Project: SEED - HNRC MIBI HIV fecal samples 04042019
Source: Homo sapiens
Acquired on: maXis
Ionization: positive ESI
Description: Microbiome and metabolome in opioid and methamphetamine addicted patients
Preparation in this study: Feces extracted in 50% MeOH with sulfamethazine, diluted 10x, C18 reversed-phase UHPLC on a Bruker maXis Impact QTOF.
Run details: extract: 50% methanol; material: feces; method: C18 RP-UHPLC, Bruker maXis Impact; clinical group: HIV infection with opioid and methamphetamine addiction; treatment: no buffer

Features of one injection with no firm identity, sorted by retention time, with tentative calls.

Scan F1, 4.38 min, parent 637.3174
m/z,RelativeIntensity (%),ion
637.3170,57,C33H45N6O5S+ (precursor)
607.2786,37,
606.2748,100,
580.2958,19,
550.2483,25,
545.2591,24,C30H35N5O5+•
493.2276,22,
448.2599,17,
228.1340,20,C10H18N3O3+
98.0054,32,C4H4NS+
Interpretation: The ion is C33H45N6O5S+. Class: Carboxylic acids and derivatives.

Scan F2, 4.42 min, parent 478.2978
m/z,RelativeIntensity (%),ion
478.2970,29,C27H44NO4S+ (precursor)
399.3439,10,
398.3408,39,C27H44NO+ (SO3 lost)
382.3384,5,
381.3345,32,
380.3308,100,C27H42N+ (H2O4S lost)
Interpretation: Ion formula probably C27H44NO4S+. Class: Steroids and steroid derivatives.

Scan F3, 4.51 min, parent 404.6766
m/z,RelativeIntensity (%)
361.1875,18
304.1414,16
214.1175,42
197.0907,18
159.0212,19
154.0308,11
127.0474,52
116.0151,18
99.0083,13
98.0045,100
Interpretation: No confident match or formula.
